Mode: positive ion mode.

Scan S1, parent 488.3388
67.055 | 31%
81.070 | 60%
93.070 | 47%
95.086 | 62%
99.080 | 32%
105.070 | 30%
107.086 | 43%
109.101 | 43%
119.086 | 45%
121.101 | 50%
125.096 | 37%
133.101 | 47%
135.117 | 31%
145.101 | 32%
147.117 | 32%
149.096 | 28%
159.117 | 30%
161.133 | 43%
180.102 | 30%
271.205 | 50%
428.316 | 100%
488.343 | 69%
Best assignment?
Best ion formula, uncertain: C22H50NO10+. This ion alone may not settle the call. tR 4.1 min.
Annotated peaks: 67.055 C5H7+ | 81.070 C6H9+ | 93.070 C7H9+ | 95.086 C7H11+ | 99.080 C6H11O+ | 105.070 C8H9+ | 107.086 C8H11+ | 109.101 C8H13+ | 119.086 C9H11+ | 125.096 C8H13O+ | 145.101 C11H13+ | 147.117 C11H15+ | 149.096 C10H13O+ | 159.117 C12H15+ | 161.133 C12H17+ | 180.102 C10H14NO2+ | 488.343 C22H50NO10+ (precursor)

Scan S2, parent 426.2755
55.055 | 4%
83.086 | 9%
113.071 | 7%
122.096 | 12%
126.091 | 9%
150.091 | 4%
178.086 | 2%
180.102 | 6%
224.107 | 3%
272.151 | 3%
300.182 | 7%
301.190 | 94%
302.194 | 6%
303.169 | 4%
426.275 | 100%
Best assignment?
Best ion formula, uncertain: C25H36N3O3+. tR 3.6 min.
Annotated peaks: 55.055 C4H7+ | 83.086 C6H11+ | 113.071 C5H9N2O+ | 122.096 C8H12N+ | 126.091 C7H12NO+ | 180.102 C10H14NO2+ | 301.190 C18H25N2O2+ | 426.275 C25H36N3O3+ (precursor)

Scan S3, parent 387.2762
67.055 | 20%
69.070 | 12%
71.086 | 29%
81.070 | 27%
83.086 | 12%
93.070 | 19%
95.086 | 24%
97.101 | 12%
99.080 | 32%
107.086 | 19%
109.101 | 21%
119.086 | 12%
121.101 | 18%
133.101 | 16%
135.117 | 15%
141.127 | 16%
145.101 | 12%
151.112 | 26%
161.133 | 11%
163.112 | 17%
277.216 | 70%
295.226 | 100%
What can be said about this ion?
Fragments with one fitting formula: 161.133 C12H17+, 145.101 C11H13+, 119.086 C9H11+, 109.101 C8H13+, 107.086 C8H11+, 97.101 C7H13+, 95.086 C7H11+, 93.070 C7H9+, 83.086 C6H11+, 81.070 C6H9+, 71.086 C5H11+, 69.070 C5H9+, 67.055 C5H7+. Candidate ion formulas, none certain: C21H39O6+ (score 0.27, explains 100%). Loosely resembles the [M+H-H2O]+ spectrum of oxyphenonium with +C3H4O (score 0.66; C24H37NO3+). tR 4.0 min.

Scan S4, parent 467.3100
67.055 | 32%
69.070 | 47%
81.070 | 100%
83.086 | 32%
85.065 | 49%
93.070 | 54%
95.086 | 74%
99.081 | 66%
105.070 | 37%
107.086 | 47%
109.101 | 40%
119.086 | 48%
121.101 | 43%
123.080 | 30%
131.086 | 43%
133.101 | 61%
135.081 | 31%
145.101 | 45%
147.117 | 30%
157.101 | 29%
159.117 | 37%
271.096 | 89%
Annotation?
Best ion formula, uncertain: C23H44N2NaO6+. This ion alone may not settle the call. tR 4.0 min.
Annotated peaks: 67.055 C5H7+ | 69.070 C5H9+ | 81.070 C6H9+ | 83.086 C6H11+ | 85.065 C5H9O+ | 93.070 C7H9+ | 95.086 C7H11+ | 99.081 C6H11O+ | 105.070 C8H9+ | 107.086 C8H11+ | 109.101 C8H13+ | 119.086 C9H11+ | 123.080 C8H11O+ | 131.086 C10H11+ | 135.081 C9H11O+ | 145.101 C11H13+ | 147.117 C11H15+ | 157.101 C12H13+ | 159.117 C12H15+

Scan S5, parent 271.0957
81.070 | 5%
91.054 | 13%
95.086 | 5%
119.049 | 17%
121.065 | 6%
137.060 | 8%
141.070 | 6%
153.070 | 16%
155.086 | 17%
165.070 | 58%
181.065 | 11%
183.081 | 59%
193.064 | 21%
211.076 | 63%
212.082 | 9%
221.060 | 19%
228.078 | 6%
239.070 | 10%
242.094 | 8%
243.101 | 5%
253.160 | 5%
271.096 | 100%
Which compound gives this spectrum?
Tentatively COc1cc(C=Cc2ccc(O)c(C=O)c2)ccc1O or a related isomer (C16H14O4, [M+H]+). Likely class: Stilbenes. tR 3.6 min.
Annotated peaks: 81.070 C6H9+ | 91.054 C7H7+ | 119.049 C8H7O+ | 121.065 C8H9O+ | 137.060 C8H9O2+ | 141.070 C11H9+ | 153.070 C12H9+ | 155.086 C12H11+ | 165.070 C13H9+ | 181.065 C13H9O+ (loss of C3H6O3) | 183.081 C13H11O+ (loss of C3H4O3) | 193.064 C14H9O+ (loss of C2H6O3) | 211.076 C14H11O2+ (loss of C2H4O2) | 212.082 C14H12O2+• | 221.060 C15H9O2+ (loss of CH6O2) | 239.070 C15H11O3+ (loss of CH4O) | 242.094 C15H14O3+• | 243.101 C15H15O3+ (loss of CO) | 271.096 C16H15O4+ (precursor)
Possible structures for C16H14O4 [M+H]+ (probability): 0.12 COc1cc(C=Cc2ccc(O)c(C=O)c2)ccc1O | 0.05 COc1cc(C=Cc2ccc(O)cc2)cc(C=O)c1O (in silico) | 0.83 none of these

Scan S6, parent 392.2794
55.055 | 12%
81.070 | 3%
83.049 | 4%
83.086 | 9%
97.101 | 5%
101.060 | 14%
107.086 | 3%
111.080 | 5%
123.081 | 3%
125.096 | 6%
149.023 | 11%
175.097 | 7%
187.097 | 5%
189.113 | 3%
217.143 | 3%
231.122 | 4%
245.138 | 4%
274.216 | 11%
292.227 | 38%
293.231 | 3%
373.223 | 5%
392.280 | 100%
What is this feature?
Likely formula C23H37NO4 ([M+H]+, ion C23H38NO4+). tR 3.6 min.
Annotated peaks: 55.055 C4H7+ | 81.070 C6H9+ | 83.049 C5H7O+ | 83.086 C6H11+ | 97.101 C7H13+ | 101.060 C5H9O2+ | 107.086 C8H11+ | 111.080 C7H11O+ | 123.081 C8H11O+ | 125.096 C8H13O+ | 149.023 C8H5O3+ | 175.097 C8H15O4+ | 187.097 C9H15O4+ | 189.113 C9H17O4+ | 217.143 C11H21O4+ | 274.216 C18H28NO+ | 292.227 C18H30NO2+ | 392.280 C23H38NO4+ (precursor)

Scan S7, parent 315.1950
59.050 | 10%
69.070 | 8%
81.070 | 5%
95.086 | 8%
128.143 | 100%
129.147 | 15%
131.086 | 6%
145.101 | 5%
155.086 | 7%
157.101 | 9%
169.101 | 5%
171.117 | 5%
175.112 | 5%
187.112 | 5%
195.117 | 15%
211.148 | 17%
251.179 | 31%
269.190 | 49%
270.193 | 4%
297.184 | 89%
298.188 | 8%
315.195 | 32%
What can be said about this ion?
Likely formula C20H26O3 ([M+H]+, ion C20H27O3+). Likely class: Prenol lipids. tR 3.9 min.
Annotated peaks: 59.050 C3H7O+ | 69.070 C5H9+ | 81.070 C6H9+ | 95.086 C7H11+ | 131.086 C10H11+ | 145.101 C11H13+ | 155.086 C12H11+ | 157.101 C12H13+ | 169.101 C13H13+ | 171.117 C13H15+ | 175.112 C12H15O+ | 187.112 C13H15O+ | 195.117 C15H15+ | 211.148 C16H19+ | 251.179 C19H23+ (loss of CH2O2 + H2O) | 269.190 C19H25O+ (loss of CH2O2) | 297.184 C20H25O2+ (loss of H2O) | 315.195 C20H27O3+ (precursor)
Possible structures (probability): 0.12 CC(C)(O)c1ccc2c(c1)C(O)CC1C(C)(C(=O)O)CCCC21C as [M+H-H2O]+ | 0.05 15-Hydroxy-6-en-dehydroabietic acid, CC(C)(O)c1ccc2c(c1)C=CC1C(C)(C(=O)O)CCCC21C as [M+H]+ | 0.83 none of these

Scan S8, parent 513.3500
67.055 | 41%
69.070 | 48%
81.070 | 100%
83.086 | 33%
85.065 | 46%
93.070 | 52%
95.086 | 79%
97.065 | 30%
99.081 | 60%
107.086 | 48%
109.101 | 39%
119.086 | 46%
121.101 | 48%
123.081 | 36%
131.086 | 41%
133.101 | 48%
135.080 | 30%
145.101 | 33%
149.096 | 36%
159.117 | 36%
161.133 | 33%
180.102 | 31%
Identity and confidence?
Fragments with one fitting formula: 161.133 C12H17+, 159.117 C12H15+, 145.101 C11H13+, 131.086 C10H11+, 119.086 C9H11+, 109.101 C8H13+, 107.086 C8H11+, 95.086 C7H11+, 93.070 C7H9+, 83.086 C6H11+, 81.070 C6H9+, 69.070 C5H9+, 67.055 C5H7+. tR 4.1 min.

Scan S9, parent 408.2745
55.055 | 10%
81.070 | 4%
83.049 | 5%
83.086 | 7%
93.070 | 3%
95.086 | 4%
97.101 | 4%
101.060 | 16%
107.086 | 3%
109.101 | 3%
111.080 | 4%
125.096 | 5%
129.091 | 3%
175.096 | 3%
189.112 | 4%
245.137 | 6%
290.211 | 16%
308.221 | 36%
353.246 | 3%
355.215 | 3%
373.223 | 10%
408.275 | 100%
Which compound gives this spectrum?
Likely formula C23H37NO5 ([M+H]+, ion C23H38NO5+). tR 3.6 min.
Annotated peaks: 55.055 C4H7+ | 81.070 C6H9+ | 83.049 C5H7O+ | 83.086 C6H11+ | 93.070 C7H9+ | 95.086 C7H11+ | 97.101 C7H13+ | 101.060 C5H9O2+ | 107.086 C8H11+ | 109.101 C8H13+ | 111.080 C7H11O+ | 125.096 C8H13O+ | 129.091 C7H13O2+ | 175.096 C8H15O4+ | 189.112 C9H17O4+ | 245.137 C12H21O5+ | 290.211 C18H28NO2+ | 308.221 C18H30NO3+ | 408.275 C23H38NO5+ (precursor)

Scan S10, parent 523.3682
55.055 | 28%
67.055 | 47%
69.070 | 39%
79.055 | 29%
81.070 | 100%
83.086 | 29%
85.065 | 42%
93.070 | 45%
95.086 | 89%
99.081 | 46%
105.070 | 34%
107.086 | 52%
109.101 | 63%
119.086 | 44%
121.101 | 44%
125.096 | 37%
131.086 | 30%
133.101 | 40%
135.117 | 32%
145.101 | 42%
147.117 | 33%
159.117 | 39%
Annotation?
Fragments with one fitting formula: 159.117 C12H15+, 147.117 C11H15+, 145.101 C11H13+, 131.086 C10H11+, 119.086 C9H11+, 109.101 C8H13+, 107.086 C8H11+, 105.070 C8H9+, 95.086 C7H11+, 93.070 C7H9+, 83.086 C6H11+, 81.070 C6H9+, 79.055 C6H7+, 69.070 C5H9+, 67.055 C5H7+, 55.055 C4H7+. Candidate ion formulas, none certain: C36H47N2O+ (score 0.12, explains 100%). tR 4.1 min.

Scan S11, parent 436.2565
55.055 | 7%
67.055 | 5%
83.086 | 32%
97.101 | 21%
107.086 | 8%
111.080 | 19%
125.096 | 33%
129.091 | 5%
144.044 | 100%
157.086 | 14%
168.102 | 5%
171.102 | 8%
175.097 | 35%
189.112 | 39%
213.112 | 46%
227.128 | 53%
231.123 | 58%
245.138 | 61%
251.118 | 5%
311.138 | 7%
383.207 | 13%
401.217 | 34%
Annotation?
Fragments with one fitting formula: 107.086 C8H11+, 97.101 C7H13+, 83.086 C6H11+, 55.055 C4H7+. tR 3.7 min.

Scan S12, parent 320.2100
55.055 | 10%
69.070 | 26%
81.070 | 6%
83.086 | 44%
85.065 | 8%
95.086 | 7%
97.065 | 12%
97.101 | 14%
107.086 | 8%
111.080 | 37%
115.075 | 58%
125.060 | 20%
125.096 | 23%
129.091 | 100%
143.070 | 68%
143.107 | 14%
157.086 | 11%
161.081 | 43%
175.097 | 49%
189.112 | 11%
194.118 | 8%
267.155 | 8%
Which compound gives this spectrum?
Fragments with one fitting formula: 107.086 C8H11+, 97.101 C7H13+, 95.086 C7H11+, 83.086 C6H11+, 81.070 C6H9+, 69.070 C5H9+, 55.055 C4H7+. tR 3.9 min.

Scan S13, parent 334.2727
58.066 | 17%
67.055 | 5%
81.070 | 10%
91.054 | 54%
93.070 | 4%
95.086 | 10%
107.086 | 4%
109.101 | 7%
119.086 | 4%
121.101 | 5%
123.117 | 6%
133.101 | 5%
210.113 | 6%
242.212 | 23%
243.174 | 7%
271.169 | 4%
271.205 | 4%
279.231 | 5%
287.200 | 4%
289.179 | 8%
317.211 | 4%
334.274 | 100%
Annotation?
Likely formula C21H36NO2 ([M]+, ion C21H36NO2+). tR 3.9 min.
Annotated peaks: 58.066 C3H8N+ | 67.055 C5H7+ | 81.070 C6H9+ | 91.054 C7H7+ | 93.070 C7H9+ | 95.086 C7H11+ | 107.086 C8H11+ | 109.101 C8H13+ | 119.086 C9H11+ | 123.117 C9H15+ | 242.212 C14H28NO2+ (loss of C7H8) | 271.205 C19H27O+ (loss of C2H9NO) | 279.231 C18H31O2+ (loss of C3H5N) | 334.274 C21H36NO2+ (precursor)
Possible structures for C21H36NO2 [M]+ (probability): 0.22 C[N+](C)(CCCCCCCCCCCC(=O)O)Cc1ccccc1 (in silico) | 0.78 none of these

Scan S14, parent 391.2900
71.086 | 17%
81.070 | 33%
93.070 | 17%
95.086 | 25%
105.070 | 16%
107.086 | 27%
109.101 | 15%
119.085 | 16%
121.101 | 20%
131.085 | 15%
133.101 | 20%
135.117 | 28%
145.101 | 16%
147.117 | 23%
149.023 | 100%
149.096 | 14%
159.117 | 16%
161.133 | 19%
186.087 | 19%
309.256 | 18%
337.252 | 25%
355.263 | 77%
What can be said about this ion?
Fragments with one fitting formula: 161.133 C12H17+, 159.117 C12H15+, 147.117 C11H15+, 145.101 C11H13+, 131.085 C10H11+, 119.085 C9H11+, 109.101 C8H13+, 107.086 C8H11+, 105.070 C8H9+, 95.086 C7H11+, 93.070 C7H9+, 81.070 C6H9+, 71.086 C5H11+. tR 3.8 min.

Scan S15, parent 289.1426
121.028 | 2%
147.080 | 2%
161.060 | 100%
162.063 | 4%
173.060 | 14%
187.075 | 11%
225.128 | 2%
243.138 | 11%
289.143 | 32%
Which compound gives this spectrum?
[M+H]+ of C17H20O4; best candidate, uncertain: CC1(C(=O)O)CCCC2(C)c3ccc(O)cc3C(=O)CC12. tR 3.8 min.
Annotated peaks: 161.060 C10H9O2+ | 173.060 C11H9O2+ | 187.075 C12H11O2+ | 243.138 C16H19O2+ (loss of CH2O2) | 289.143 C17H21O4+ (precursor)
Possible structures for C17H20O4 [M+H]+ (probability): 0.66 CC1(C(=O)O)CCCC2(C)c3ccc(O)cc3C(=O)CC12 | 0.03 CC1(C(=O)O)CCCC2(C)c3cc(O)ccc3C(=O)CC12 (in silico) | 0.31 none of these

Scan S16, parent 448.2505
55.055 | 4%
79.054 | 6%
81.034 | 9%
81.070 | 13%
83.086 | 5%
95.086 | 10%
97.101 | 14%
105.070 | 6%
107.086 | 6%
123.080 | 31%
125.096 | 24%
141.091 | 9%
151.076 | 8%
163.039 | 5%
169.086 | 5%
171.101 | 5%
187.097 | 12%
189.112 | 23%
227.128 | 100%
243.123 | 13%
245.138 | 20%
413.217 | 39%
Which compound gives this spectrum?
Best ion formula, uncertain: C21H38NO9+. tR 3.8 min.
Annotated peaks: 55.055 C4H7+ | 79.054 C6H7+ | 81.034 C5H5O+ | 81.070 C6H9+ | 83.086 C6H11+ | 95.086 C7H11+ | 97.101 C7H13+ | 105.070 C8H9+ | 107.086 C8H11+ | 123.080 C8H11O+ | 125.096 C8H13O+ | 141.091 C8H13O2+ | 151.076 C9H11O2+ | 163.039 C9H7O3+ | 169.086 C9H13O3+ | 171.101 C9H15O3+ | 187.097 C9H15O4+ | 189.112 C9H17O4+ | 227.128 C12H19O4+ | 243.123 C12H19O5+ | 245.138 C12H21O5+ | 413.217 C21H33O8+ (loss of H2O + NH3)

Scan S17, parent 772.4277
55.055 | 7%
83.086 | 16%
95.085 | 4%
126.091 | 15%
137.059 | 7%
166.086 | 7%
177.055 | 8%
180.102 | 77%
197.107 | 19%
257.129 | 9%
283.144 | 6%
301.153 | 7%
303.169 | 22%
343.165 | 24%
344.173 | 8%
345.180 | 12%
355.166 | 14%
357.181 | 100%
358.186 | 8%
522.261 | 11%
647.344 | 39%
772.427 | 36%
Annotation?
Best ion formula, uncertain: C43H58N5O8+. tR 4.1 min.
Annotated peaks: 55.055 C4H7+ | 83.086 C6H11+ | 95.085 C7H11+ | 126.091 C7H12NO+ | 137.059 C8H9O2+ | 166.086 C9H12NO2+ | 177.055 C10H9O3+ | 180.102 C10H14NO2+ | 197.107 C13H13N2+ | 257.129 C15H17N2O2+ | 283.144 C17H19N2O2+ | 343.165 C19H23N2O4+ | 345.180 C19H25N2O4+ | 355.166 C20H23N2O4+ | 357.181 C20H25N2O4+ | 772.427 C43H58N5O8+ (precursor)

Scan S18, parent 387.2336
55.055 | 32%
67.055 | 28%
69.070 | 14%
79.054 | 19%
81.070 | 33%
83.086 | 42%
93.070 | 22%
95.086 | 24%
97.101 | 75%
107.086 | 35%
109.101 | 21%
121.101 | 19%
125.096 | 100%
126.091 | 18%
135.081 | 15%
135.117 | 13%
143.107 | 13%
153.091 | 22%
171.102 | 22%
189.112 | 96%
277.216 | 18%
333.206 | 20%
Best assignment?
Fragments with one fitting formula: 109.101 C8H13+, 107.086 C8H11+, 97.101 C7H13+, 95.086 C7H11+, 93.070 C7H9+, 83.086 C6H11+, 81.070 C6H9+, 79.054 C6H7+, 69.070 C5H9+, 67.055 C5H7+, 55.055 C4H7+. tR 4.1 min.

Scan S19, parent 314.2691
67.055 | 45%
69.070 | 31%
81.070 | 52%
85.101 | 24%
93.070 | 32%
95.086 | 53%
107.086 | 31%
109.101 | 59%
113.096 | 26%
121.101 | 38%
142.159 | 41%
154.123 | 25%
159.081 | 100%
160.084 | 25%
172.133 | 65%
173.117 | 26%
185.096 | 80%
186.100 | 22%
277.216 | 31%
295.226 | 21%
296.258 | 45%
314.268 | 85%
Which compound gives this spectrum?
Likely formula C18H35NO3 ([M+H]+, ion C18H36NO3+). tR 4.1 min.
Annotated peaks: 67.055 C5H7+ | 69.070 C5H9+ | 81.070 C6H9+ | 85.101 C6H13+ | 93.070 C7H9+ | 95.086 C7H11+ | 107.086 C8H11+ | 109.101 C8H13+ | 113.096 C7H13O+ | 142.159 C9H20N+ | 154.123 C9H16NO+ | 172.133 C9H18NO2+ | 173.117 C9H17O3+ | 296.258 C18H34NO2+ (loss of H2O) | 314.268 C18H36NO3+ (precursor)

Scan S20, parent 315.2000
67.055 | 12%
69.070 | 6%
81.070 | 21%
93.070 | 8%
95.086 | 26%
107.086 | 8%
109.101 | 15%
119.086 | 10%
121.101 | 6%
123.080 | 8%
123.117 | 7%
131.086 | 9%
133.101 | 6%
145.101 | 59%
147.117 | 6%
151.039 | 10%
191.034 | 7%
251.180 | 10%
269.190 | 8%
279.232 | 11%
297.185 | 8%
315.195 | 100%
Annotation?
Fragments with one fitting formula: 123.117 C9H15+, 109.101 C8H13+, 107.086 C8H11+, 95.086 C7H11+, 93.070 C7H9+, 81.070 C6H9+, 69.070 C5H9+, 67.055 C5H7+. tR 3.6 min.

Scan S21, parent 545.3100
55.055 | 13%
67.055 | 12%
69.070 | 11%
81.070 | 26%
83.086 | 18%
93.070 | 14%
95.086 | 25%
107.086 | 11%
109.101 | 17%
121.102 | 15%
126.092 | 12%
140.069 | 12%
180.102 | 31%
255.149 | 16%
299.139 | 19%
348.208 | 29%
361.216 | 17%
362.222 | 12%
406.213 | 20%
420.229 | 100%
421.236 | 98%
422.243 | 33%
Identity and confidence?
Best ion formula, uncertain: C32H41N4O4+. A better scan would help confirm this. tR 4.2 min.
Annotated peaks: 55.055 C4H7+ | 67.055 C5H7+ | 69.070 C5H9+ | 81.070 C6H9+ | 83.086 C6H11+ | 93.070 C7H9+ | 95.086 C7H11+ | 107.086 C8H11+ | 109.101 C8H13+ | 126.092 C7H12NO+ | 140.069 C5H8N4O+• | 180.102 C10H14NO2+ | 255.149 C16H19N2O+ | 299.139 C17H19N2O3+ | 348.208 C22H26N3O+ | 361.216 C25H29O2+ | 362.222 C23H28N3O+ | 406.213 C24H28N3O3+ | 420.229 C25H30N3O3+ | 421.236 C27H33O4+ | 422.243 C25H32N3O3+

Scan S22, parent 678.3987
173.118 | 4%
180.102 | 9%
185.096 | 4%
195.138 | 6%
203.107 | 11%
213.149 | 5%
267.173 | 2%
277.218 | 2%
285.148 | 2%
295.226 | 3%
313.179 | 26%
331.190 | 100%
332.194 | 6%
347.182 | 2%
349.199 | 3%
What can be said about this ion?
Likely 15-Hydroxy-7-oxodehydroabietic acid, CC(C)(O)c1ccc2c(c1)C(=O)CC1C(C)(C(=O)O)CCCC21C or a close isomer (C20H26O4, [2M+NH4]+). This ion alone may not settle the call. tR 4.0 min.
Annotated peaks: 180.102 C10H14NO2+ | 195.138 C12H19O2+ | 203.107 C13H15O2+ | 213.149 C12H21O3+ | 313.179 C20H25O3+ | 331.190 C20H27O4+

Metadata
Species: Homo sapiens
Mass spectrometer: Q Exactive
Extract: ethanol-water (9:1)
Clinical group: healthy
Material: feces
Method: C18 positive ESI, Q Exactive
Title: Amerindians UrbanizationGradient
Repository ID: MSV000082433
